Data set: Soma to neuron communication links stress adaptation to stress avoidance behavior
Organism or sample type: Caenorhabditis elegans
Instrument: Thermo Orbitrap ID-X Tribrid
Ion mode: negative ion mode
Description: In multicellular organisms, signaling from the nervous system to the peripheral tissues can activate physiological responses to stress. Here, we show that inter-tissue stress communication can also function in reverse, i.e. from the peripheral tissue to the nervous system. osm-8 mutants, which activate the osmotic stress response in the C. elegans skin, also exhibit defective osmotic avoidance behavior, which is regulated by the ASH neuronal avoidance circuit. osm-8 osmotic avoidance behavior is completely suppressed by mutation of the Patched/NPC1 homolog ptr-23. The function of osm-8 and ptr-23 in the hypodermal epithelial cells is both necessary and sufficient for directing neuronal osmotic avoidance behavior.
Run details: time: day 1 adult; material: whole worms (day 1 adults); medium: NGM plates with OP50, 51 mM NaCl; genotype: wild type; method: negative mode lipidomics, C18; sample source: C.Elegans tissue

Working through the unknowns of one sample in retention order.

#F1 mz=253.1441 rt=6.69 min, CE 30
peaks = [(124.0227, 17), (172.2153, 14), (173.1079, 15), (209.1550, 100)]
C14H21O4-; most likely C14H22O4 as [M-H]-. No structure assigned. The spectrum may be mixed.
Chance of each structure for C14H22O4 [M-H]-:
  C=C1C(=O)OC(CCCCCCCC)C1C(=O)O (0.26)
  4-methyl-2-octyl-5-oxo-2H-furan-3-carboxylic acid, CCCCCCCCC1OC(=O)C(C)=C1C(=O)O (0.03)
  none of these (0.71)
Assigned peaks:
  209.1550 C13H21O2- (CO2 lost)

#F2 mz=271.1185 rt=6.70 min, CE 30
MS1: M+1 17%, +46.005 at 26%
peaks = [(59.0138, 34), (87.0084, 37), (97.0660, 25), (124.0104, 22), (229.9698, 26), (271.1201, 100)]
Ion formula C13H19O6-; adduct and structure open. A better scan would help confirm this.
Assigned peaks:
  271.1201 C13H19O6- precursor
  97.0660 C6H9O-
  87.0084 C3H3O3-
  59.0138 C2H3O2-

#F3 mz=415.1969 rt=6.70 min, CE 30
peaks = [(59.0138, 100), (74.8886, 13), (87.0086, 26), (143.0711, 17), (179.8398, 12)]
Ion formula probably C20H31O9-. The spectrum may be mixed.
Assigned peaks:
  143.0711 C7H11O3-
  87.0086 C3H3O3-
  59.0138 C2H3O2-

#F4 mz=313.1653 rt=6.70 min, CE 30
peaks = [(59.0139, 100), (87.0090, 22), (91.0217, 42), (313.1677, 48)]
Ion formula probably C16H25O6-. A better scan would help confirm this. The spectrum may be mixed.
Assigned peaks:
  313.1677 C16H25O6- precursor
  87.0090 C3H3O3-
  59.0139 C2H3O2-

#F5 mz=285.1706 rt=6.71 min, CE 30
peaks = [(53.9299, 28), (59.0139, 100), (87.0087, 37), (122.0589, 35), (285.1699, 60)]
Ion formula probably C15H25O5-. The spectrum may be mixed.
Assigned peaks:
  285.1699 C15H25O5- precursor
  87.0087 C3H3O3-
  59.0139 C2H3O2-

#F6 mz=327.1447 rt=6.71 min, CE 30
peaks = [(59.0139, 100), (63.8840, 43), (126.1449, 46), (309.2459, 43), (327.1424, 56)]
Ion formula probably C16H23O7-. A better scan would help confirm this. The spectrum may be mixed.

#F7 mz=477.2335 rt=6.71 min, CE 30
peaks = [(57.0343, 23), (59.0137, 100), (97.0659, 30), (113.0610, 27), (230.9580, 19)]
Ion formula probably C22H37O11-. The spectrum may be mixed.
Assigned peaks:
  113.0610 C6H9O2-
  97.0659 C6H9O-
  59.0137 C2H3O2-
  57.0343 C3H5O-

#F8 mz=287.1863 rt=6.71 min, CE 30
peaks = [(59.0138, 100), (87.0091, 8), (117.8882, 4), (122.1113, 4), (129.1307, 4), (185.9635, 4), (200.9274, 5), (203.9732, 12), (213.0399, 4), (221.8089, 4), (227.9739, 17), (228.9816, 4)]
Ion formula probably C15H27O5-. This ion alone may not settle the call. The spectrum may be mixed.
Assigned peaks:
  87.0091 C3H3O3-
  59.0138 C2H3O2-

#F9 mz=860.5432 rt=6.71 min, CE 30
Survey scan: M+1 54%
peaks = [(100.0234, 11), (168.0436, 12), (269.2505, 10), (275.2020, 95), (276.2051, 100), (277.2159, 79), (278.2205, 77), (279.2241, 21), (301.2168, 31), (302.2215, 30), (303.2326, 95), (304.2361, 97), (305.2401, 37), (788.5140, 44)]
Ion formula probably C48H79NO10P-.

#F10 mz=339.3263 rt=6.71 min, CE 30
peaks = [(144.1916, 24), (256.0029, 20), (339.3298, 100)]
Ion formula probably C22H43O2-. A better scan would help confirm this. The spectrum may be mixed.

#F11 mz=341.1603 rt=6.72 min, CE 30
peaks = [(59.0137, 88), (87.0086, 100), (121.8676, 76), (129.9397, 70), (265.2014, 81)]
Ion formula probably C17H25O7-. The spectrum may be mixed.

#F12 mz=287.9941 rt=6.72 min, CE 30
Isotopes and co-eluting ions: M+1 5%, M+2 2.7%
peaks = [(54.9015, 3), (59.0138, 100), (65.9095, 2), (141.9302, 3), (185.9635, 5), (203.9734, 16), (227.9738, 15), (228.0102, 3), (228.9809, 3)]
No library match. Ranked ion formulas (unconfirmed): C6H11NO8PS- (score 0.71, explains 83%). If right, neutral C6H12NO8PS, [M-H]-. Under C6H11NO8PS-: fragments: 227.9738 C4H7NO6PS-, 203.9734 C2H7NO6PS-, 185.9635 C2H5NO5PS-, 59.0138 C2H3O2-. Neutral losses: C2H4O2 to 227.9738.

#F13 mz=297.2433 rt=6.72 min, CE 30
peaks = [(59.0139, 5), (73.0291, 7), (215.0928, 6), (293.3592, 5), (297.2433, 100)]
Ion formula C18H33O3-; adduct and structure open. The spectrum may be mixed.

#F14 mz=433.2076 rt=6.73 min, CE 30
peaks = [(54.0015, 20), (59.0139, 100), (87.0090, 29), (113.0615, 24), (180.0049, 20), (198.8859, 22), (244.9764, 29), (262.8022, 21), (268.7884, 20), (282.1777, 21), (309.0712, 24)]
Ion formula C20H33O10-; adduct and structure open. A better scan would help confirm this. The spectrum may be mixed.

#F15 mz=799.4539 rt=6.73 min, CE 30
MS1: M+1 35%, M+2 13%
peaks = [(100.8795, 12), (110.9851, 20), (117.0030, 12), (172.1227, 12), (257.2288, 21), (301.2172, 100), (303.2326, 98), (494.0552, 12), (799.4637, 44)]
Ion formula probably C45H68O10P-. Class: Glycerophospholipids.
Assigned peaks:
  799.4637 C45H68O10P- precursor
  303.2326 C20H31O2-
  301.2172 C20H29O2-
  110.9851 CH4O4P-

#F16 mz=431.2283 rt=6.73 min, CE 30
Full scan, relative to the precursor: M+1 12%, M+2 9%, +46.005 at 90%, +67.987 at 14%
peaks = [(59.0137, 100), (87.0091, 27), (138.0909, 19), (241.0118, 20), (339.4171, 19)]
Ion formula C21H35O9-; adduct and structure open. A better scan would help confirm this.
Assigned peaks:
  87.0091 C3H3O3-
  59.0137 C2H3O2-
